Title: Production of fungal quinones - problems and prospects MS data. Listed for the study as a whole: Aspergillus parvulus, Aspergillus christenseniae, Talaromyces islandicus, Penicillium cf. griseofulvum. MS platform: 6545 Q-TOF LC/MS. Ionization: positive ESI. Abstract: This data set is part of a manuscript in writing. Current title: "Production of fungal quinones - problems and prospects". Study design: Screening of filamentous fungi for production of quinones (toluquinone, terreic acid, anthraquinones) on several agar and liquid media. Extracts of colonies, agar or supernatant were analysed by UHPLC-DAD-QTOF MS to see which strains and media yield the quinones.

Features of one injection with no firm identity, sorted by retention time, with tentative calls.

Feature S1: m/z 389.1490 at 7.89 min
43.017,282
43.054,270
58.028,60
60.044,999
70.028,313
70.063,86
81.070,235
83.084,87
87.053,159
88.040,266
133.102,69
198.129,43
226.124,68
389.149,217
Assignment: Likely formula C21H22N2O4 ([M+Na]+, ion C21H22N2NaO4+). This ion alone may not settle the call. Estimated probability 0.87.
Annotated peaks: 43.017 C2H3O+; 43.054 C3H7+; 58.028 C2H4NO+; 60.044 C2H6NO+; 70.028 C3H4NO+; 81.070 C6H9+; 88.040 C3H6NO2+; 389.149 precursor

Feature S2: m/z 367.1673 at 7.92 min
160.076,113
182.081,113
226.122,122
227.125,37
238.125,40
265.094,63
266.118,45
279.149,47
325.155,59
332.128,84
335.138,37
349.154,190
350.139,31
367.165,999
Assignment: Likely formula C21H22N2O4 ([M+H]+, ion C21H23N2O4+). Estimated probability 0.88.
Annotated peaks: 160.076 C10H10NO+; 182.081 C9H12NO3+; 226.122 C15H16NO+; 266.118 C17H16NO2+; 279.149 C18H19N2O+; 325.155 C19H21N2O3+; 332.128 C21H18NO3+; 335.138 C20H19N2O3+; 349.154 C21H21N2O3+; 350.139 C21H20NO4+; 367.165 precursor
Possible structures for C21H22N2O4 [M+H]+ (probability): Speradine a, CC(=O)C1=C(O)C2C3C4C(=O)N(C)c5cccc(c54)CC3C(C)(C)N2C1=O: 11%; none of these: 89%

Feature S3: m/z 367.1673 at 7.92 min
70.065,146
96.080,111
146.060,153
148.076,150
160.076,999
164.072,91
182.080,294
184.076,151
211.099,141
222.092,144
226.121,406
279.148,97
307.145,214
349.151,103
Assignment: Likely formula C21H22N2O4 ([M+H]+, ion C21H23N2O4+). Estimated probability 0.84.
Annotated peaks: 70.065 C4H8N+; 96.080 C6H10N+; 146.060 C9H8NO+; 148.076 C9H10NO+; 160.076 C10H10NO+; 182.080 C9H12NO3+; 211.099 C14H13NO+•; 222.092 C15H12NO+; 226.121 C15H16NO+; 279.148 C18H19N2O+; 307.145 C19H19N2O2+
Possible structures for C21H22N2O4 [M+H]+ (probability): Speradine a, CC(=O)C1=C(O)C2C3C4C(=O)N(C)c5cccc(c54)CC3C(C)(C)N2C1=O: 32%; CC(=O)C1=CN2CCC34c5cccc(O)c5N(C(C)=O)C3C(C=O)C1CC24 (in silico): 6%; none of these: 62%

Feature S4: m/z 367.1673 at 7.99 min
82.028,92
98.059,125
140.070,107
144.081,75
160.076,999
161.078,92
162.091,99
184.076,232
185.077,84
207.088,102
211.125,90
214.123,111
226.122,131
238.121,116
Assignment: Likely formula C21H22N2O4 ([M+H]+, ion C21H23N2O4+). Estimated probability 0.88.
Annotated peaks: 82.028 C4H4NO+; 98.059 C5H8NO+; 140.070 C7H10NO2+; 144.081 C10H10N+; 160.076 C10H10NO+; 162.091 C10H12NO+; 184.076 C12H10NO+; 207.088 C11H13NO3+•; 214.123 C14H16NO+; 226.122 C15H16NO+; 238.121 C16H16NO+

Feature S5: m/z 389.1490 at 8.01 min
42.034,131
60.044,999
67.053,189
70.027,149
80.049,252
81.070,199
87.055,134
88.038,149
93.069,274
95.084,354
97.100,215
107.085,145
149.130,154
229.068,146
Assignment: Likely formula C21H22N2O4 ([M+Na]+, ion C21H22N2NaO4+). This ion alone may not settle the call. Estimated probability 0.71.
Annotated peaks: 42.034 C2H4N+; 60.044 C2H6NO+; 67.053 C5H7+; 80.049 C5H6N+; 81.070 C6H9+; 87.055 C3H7N2O+; 93.069 C7H9+; 95.084 C7H11+; 107.085 C8H11+

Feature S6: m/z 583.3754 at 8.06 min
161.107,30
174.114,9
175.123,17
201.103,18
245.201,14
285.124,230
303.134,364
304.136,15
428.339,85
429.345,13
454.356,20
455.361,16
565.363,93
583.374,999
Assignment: Small ions: 161.107 C10H13N2+. Tentative formulas, best first: C34H51N2O6+ (89% of fragment height). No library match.

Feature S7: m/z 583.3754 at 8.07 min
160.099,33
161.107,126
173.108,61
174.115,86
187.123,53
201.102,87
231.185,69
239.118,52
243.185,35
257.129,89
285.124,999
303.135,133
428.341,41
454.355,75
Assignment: Small ions: 161.107 C10H13N2+. Tentative formulas, best first: C32H52N2NaO6+ (97% of fragment height). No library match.

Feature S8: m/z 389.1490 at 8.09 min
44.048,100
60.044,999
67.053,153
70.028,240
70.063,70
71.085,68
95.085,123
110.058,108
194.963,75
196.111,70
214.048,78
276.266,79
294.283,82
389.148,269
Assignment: Ion formula probably C21H22N2NaO4+. This ion alone may not settle the call. Estimated probability 0.65.
Annotated peaks: 60.044 C2H6NO+; 67.053 C5H7+; 70.028 C3H4NO+; 71.085 C5H11+; 95.085 C7H11+; 196.111 C14H14N+; 214.048 C10H9NNaO3+; 389.148 precursor

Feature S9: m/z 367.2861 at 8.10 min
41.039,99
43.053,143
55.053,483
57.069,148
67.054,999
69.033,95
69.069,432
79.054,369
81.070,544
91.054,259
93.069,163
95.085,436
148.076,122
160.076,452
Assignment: Likely formula C22H38O4 ([M+H]+, ion C22H39O4+). Estimated probability 0.87.
Annotated peaks: 41.039 C3H5+; 43.053 C3H7+; 55.053 C4H7+; 57.069 C4H9+; 67.054 C5H7+; 69.033 C4H5O+; 69.069 C5H9+; 79.054 C6H7+; 81.070 C6H9+; 91.054 C7H7+; 93.069 C7H9+; 95.085 C7H11+

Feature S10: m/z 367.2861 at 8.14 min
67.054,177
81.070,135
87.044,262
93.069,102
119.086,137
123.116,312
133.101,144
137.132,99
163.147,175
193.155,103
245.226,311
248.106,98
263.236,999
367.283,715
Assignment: A weak lead: FA 18:2 ester of 2-hydroxybutyric acid, C22H38O4, [M+H]+. Estimated probability 0.50.
Annotated peaks: 67.054 C5H7+; 81.070 C6H9+; 87.044 C4H7O2+; 93.069 C7H9+; 119.086 C9H11+; 123.116 C9H15+; 133.101 C10H13+; 137.132 C10H17+; 163.147 C12H19+; 245.226 C18H29+; 263.236 C18H31O+; 367.283 precursor

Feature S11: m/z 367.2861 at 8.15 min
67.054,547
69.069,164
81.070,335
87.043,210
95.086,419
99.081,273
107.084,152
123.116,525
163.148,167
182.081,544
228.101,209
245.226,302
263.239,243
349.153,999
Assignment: Ion formula probably C22H39O4+. Estimated probability 0.79.
Annotated peaks: 67.054 C5H7+; 69.069 C5H9+; 81.070 C6H9+; 87.043 C4H7O2+; 95.086 C7H11+; 99.081 C6H11O+; 123.116 C9H15+; 163.148 C12H19+; 245.226 C18H29+

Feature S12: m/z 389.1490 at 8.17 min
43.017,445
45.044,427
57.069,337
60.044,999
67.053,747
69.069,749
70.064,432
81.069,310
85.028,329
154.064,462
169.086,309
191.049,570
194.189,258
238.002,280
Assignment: Ion formula probably C21H22N2NaO4+. This ion alone may not settle the call. Estimated probability 0.65.
Annotated peaks: 57.069 C4H9+; 60.044 C2H6NO+; 67.053 C5H7+; 69.069 C5H9+; 81.069 C6H9+; 85.028 C4H5O2+; 154.064 C11H8N+; 169.086 C9H13O3+

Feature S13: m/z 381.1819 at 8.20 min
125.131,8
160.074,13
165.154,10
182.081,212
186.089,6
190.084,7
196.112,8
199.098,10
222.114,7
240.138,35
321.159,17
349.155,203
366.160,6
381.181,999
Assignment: Likely formula C22H24N2O4 ([M+H]+, ion C22H25N2O4+). Estimated probability 0.71.
Annotated peaks: 160.074 C10H10NO+; 182.081 C9H12NO3+; 240.138 C16H18NO+; 321.159 C20H21N2O2+; 349.155 C21H21N2O3+; 381.181 precursor

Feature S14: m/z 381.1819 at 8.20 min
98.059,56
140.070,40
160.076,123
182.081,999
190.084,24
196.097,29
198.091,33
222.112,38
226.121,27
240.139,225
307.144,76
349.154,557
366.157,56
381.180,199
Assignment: Likely formula C22H24N2O4 ([M+H]+, ion C22H25N2O4+). Estimated probability 0.71.
Annotated peaks: 98.059 C5H8NO+; 140.070 C7H10NO2+; 160.076 C10H10NO+; 182.081 C9H12NO3+; 240.139 C16H18NO+; 307.144 C19H19N2O2+; 349.154 C21H21N2O3+; 381.180 precursor

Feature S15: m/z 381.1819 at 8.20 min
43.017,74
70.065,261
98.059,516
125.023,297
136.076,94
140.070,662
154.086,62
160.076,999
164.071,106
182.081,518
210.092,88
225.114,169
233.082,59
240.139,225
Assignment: Likely formula C22H24N2O4 ([M+H]+, ion C22H25N2O4+). Estimated probability 0.73.
Annotated peaks: 43.017 C2H3O+; 70.065 C4H8N+; 98.059 C5H8NO+; 125.023 C6H5O3+; 136.076 C8H10NO+; 140.070 C7H10NO2+; 154.086 C8H12NO2+; 160.076 C10H10NO+; 164.071 C9H10NO2+; 182.081 C9H12NO3+; 210.092 C14H12NO+; 225.114 C15H15NO+•; 240.139 C16H18NO+

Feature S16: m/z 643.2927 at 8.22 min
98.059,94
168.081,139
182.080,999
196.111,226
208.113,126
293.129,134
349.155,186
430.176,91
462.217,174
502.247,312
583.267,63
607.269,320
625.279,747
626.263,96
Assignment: Mass differences fit H2O to 625.279. Tentative formulas, best first: C30H47N2O11S+ (100% of fragment height); C39H39N4O5+ (96% of fragment height). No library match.

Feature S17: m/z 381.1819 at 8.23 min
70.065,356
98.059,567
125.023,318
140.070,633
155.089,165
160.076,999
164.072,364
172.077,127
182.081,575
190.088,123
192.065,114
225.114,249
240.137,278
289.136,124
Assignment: Likely formula C22H24N2O4 ([M+H]+, ion C22H25N2O4+). Estimated probability 0.71.
Annotated peaks: 70.065 C4H8N+; 98.059 C5H8NO+; 125.023 C6H5O3+; 140.070 C7H10NO2+; 160.076 C10H10NO+; 182.081 C9H12NO3+; 192.065 C10H10NO3+; 225.114 C15H15NO+•; 240.137 C16H18NO+

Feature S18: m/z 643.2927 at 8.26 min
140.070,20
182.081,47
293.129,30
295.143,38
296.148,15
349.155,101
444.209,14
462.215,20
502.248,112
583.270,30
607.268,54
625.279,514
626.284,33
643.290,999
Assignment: Mass differences fit H2O to 625.279, 2 H2O to 607.268. Tentative formulas, best first: C30H47N2O11S+ (94% of fragment height). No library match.

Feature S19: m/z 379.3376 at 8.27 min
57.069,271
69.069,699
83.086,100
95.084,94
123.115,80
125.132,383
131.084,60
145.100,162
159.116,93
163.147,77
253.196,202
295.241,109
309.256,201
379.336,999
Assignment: [M+H-H2O]+ of C28H44O; best candidate, uncertain: Ergosterol, CC(C)C(C)C=CC(C)C1CCC2C3=CC=C4CC(O)CCC4(C)C3CCC21C. Likely class: Steroids and steroid derivatives. Estimated probability 0.70.
Annotated peaks: 57.069 C4H9+; 69.069 C5H9+; 83.086 C6H11+; 125.132 C9H17+; 131.084 C10H11+; 145.100 C11H13+; 159.116 C12H15+; 163.147 C12H19+; 253.196 C19H25+; 295.241 C22H31+; 309.256 C23H33+; 379.336 precursor
Possible structures for C28H44O [M+H-H2O]+ (probability): Ergosterol, CC(C)C(C)C=CC(C)C1CCC2C3=CC=C4CC(O)CCC4(C)C3CCC21C: 70%; none of these: 30%

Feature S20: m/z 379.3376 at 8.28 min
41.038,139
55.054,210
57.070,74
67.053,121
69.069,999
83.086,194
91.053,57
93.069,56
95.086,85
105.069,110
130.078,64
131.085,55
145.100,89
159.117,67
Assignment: The ion is C28H43+. Likely class: Steroids and steroid derivatives. This scan alone may not settle the call. Estimated probability 0.98.
Annotated peaks: 41.038 C3H5+; 55.054 C4H7+; 57.070 C4H9+; 67.053 C5H7+; 69.069 C5H9+; 83.086 C6H11+; 91.053 C7H7+; 93.069 C7H9+; 95.086 C7H11+; 105.069 C8H9+; 131.085 C10H11+; 145.100 C11H13+; 159.117 C12H15+
Possible structures (probability): Ergosterol, CC(C)C(C)C=CC(C)C1CCC2C3=CC=C4CC(O)CCC4(C)C3CCC21C as [M+H-H2O]+: 23%; CC(C)C(C)C=CC(C)C1CCC2C3C(O)C=C4CC(O)CCC4(C)C3CCC12C as [M+H-2H2O]+: 7%; CC1=C(C=CC2=CCCC3(C)C2CCC3C(C)C=CC(C)C(C)C)CC(O)CC1 as [M+H-H2O]+: 4%; ergosta-7,22-diene-3beta,6beta-diol, CC(C)C(C)C=CC(C)C1CCC2C3=CC(O)C4CC(O)CCC4(C)C3CCC21C as [M+H-2H2O]+: 3%; none of these: 63%

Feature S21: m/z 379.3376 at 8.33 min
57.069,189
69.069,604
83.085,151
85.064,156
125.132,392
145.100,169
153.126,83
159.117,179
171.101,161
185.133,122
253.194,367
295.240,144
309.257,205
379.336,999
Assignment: [M+H-H2O]+ of C28H44O; best candidate, uncertain: Ergosterol, CC(C)C(C)C=CC(C)C1CCC2C3=CC=C4CC(O)CCC4(C)C3CCC21C. Likely class: Steroids and steroid derivatives. Estimated probability 0.69.
Annotated peaks: 57.069 C4H9+; 69.069 C5H9+; 83.085 C6H11+; 125.132 C9H17+; 145.100 C11H13+; 159.117 C12H15+; 185.133 C14H17+; 253.194 C19H25+; 295.240 C22H31+; 309.257 C23H33+; 379.336 precursor
Possible structures for C28H44O [M+H-H2O]+ (probability): Ergosterol, CC(C)C(C)C=CC(C)C1CCC2C3=CC=C4CC(O)CCC4(C)C3CCC21C: 69%; none of these: 31%

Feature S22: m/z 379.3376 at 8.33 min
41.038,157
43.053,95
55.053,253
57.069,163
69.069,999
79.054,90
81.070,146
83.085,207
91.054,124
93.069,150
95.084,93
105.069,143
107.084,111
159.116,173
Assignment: The ion is C28H43+. Likely class: Steroids and steroid derivatives. This scan alone may not settle the call. Estimated probability 0.98.
Annotated peaks: 41.038 C3H5+; 43.053 C3H7+; 55.053 C4H7+; 57.069 C4H9+; 69.069 C5H9+; 79.054 C6H7+; 81.070 C6H9+; 83.085 C6H11+; 91.054 C7H7+; 93.069 C7H9+; 105.069 C8H9+; 159.116 C12H15+
Possible structures (probability): Ergosterol, CC(C)C(C)C=CC(C)C1CCC2C3=CC=C4CC(O)CCC4(C)C3CCC21C as [M+H-H2O]+: 23%; CC(C)C(C)C=CC(C)C1CCC2C3C(O)C=C4CC(O)CCC4(C)C3CCC12C as [M+H-2H2O]+: 7%; CC1=C(C=CC2=CCCC3(C)C2CCC3C(C)C=CC(C)C(C)C)CC(O)CC1 as [M+H-H2O]+: 4%; ergosta-7,22-diene-3beta,6beta-diol, CC(C)C(C)C=CC(C)C1CCC2C3=CC(O)C4CC(O)CCC4(C)C3CCC21C as [M+H-2H2O]+: 3%; none of these: 63%

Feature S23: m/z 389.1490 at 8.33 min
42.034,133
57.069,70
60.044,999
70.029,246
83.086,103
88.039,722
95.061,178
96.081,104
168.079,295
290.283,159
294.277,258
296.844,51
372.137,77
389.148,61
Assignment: Likely formula C21H22N2O4 ([M+Na]+, ion C21H22N2NaO4+). This ion alone may not settle the call. Estimated probability 0.87.
Annotated peaks: 42.034 C2H4N+; 57.069 C4H9+; 60.044 C2H6NO+; 70.029 C3H4NO+; 83.086 C6H11+; 88.039 C3H6NO2+; 95.061 C5H7N2+; 96.081 C6H10N+; 389.148 precursor

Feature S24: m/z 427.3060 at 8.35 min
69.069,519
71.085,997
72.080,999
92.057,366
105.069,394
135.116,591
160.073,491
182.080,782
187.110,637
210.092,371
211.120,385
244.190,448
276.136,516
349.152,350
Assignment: Small ions: 135.116 C10H15+, 105.069 C8H9+, 72.080 C4H10N+, 71.085 C5H11+, 69.069 C5H9+. No confident formula. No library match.

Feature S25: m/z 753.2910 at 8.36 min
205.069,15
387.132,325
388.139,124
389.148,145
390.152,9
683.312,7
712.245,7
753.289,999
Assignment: Tentative formulas, best first: C39H49N2O9S2+ (100% of fragment height). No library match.

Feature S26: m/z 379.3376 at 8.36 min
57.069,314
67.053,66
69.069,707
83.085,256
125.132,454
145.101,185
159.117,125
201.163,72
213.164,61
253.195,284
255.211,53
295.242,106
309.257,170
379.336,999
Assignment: [M+H-H2O]+ of C28H44O, probably Ergosterol, CC(C)C(C)C=CC(C)C1CCC2C3=CC=C4CC(O)CCC4(C)C3CCC21C. Likely class: Steroids and steroid derivatives. Estimated probability 0.71.
Annotated peaks: 57.069 C4H9+; 67.053 C5H7+; 69.069 C5H9+; 83.085 C6H11+; 125.132 C9H17+ (piece *C(C)C=CC(C)C(C)C); 145.101 C11H13+; 159.117 C12H15+; 201.163 C15H21+; 213.164 C16H21+; 253.195 C19H25+; 255.211 C19H27+; 295.242 C22H31+; 309.257 C23H33+; 379.336 precursor
Possible structures for C28H44O [M+H-H2O]+ (probability): Ergosterol, CC(C)C(C)C=CC(C)C1CCC2C3=CC=C4CC(O)CCC4(C)C3CCC21C: 71%; none of these: 29%

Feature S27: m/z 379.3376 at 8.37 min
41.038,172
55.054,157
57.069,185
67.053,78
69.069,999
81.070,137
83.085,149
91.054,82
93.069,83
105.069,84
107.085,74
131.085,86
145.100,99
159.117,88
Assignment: The ion is C28H43+. Likely class: Steroids and steroid derivatives. This scan alone may not settle the call. Estimated probability 0.98.
Annotated peaks: 41.038 C3H5+; 55.054 C4H7+; 57.069 C4H9+; 67.053 C5H7+; 69.069 C5H9+; 81.070 C6H9+; 83.085 C6H11+; 91.054 C7H7+; 93.069 C7H9+; 105.069 C8H9+; 107.085 C8H11+; 131.085 C10H11+; 145.100 C11H13+; 159.117 C12H15+
Possible structures (probability): Ergosterol, CC(C)C(C)C=CC(C)C1CCC2C3=CC=C4CC(O)CCC4(C)C3CCC21C as [M+H-H2O]+: 23%; CC(C)C(C)C=CC(C)C1CCC2C3C(O)C=C4CC(O)CCC4(C)C3CCC12C as [M+H-2H2O]+: 7%; CC1=C(C=CC2=CCCC3(C)C2CCC3C(C)C=CC(C)C(C)C)CC(O)CC1 as [M+H-H2O]+: 4%; ergosta-7,22-diene-3beta,6beta-diol, CC(C)C(C)C=CC(C)C1CCC2C3=CC(O)C4CC(O)CCC4(C)C3CCC21C as [M+H-2H2O]+: 3%; none of these: 63%

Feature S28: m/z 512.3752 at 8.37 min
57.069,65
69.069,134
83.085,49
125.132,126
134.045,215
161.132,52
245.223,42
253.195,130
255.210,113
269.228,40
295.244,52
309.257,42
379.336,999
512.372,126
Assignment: [M+H]+ of C32H49NO4, probably 1-(ergostan-3beta-yl)-aspartate, CC(C)C(C)C=CC(C)C1CCC2C3=CC=C4CC(OC(=O)C(N)CC(=O)O)CCC4(C)C3CCC21C. Likely class: Steroids and steroid derivatives. Estimated probability 0.72.
Annotated peaks: 57.069 C4H9+; 69.069 C5H9+; 83.085 C6H11+; 125.132 C9H17+ (piece *C(C)C=CC(C)C(C)C); 134.045 C4H8NO4+ (piece *OC(=O)C(N)CC(=O)O); 161.132 C12H17+; 253.195 C19H25+; 255.210 C19H27+; 309.257 C23H33+; 379.336 C28H43+; 512.372 precursor
Possible structures for C32H49NO4 [M+H]+ (probability): 1-(ergostan-3beta-yl)-aspartate, CC(C)C(C)C=CC(C)C1CCC2C3=CC=C4CC(OC(=O)C(N)CC(=O)O)CCC4(C)C3CCC21C: 72%; none of these: 28%

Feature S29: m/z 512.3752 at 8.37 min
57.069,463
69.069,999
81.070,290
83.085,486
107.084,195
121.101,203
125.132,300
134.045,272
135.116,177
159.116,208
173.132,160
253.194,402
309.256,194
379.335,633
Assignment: Ion formula probably C32H50NO4+. Estimated probability 0.76.
Annotated peaks: 57.069 C4H9+; 69.069 C5H9+; 81.070 C6H9+; 83.085 C6H11+; 107.084 C8H11+; 121.101 C9H13+; 125.132 C9H17+; 134.045 C4H8NO4+; 135.116 C10H15+; 159.116 C12H15+; 173.132 C13H17+; 253.194 C19H25+; 309.256 C23H33+; 379.335 C28H43+
Possible structures for C32H49NO4 [M+H]+ (probability): 1-(ergostan-3beta-yl)-aspartate, CC(C)C(C)C=CC(C)C1CCC2C3=CC=C4CC(OC(=O)C(N)CC(=O)O)CCC4(C)C3CCC21C: 29%; none of these: 71%
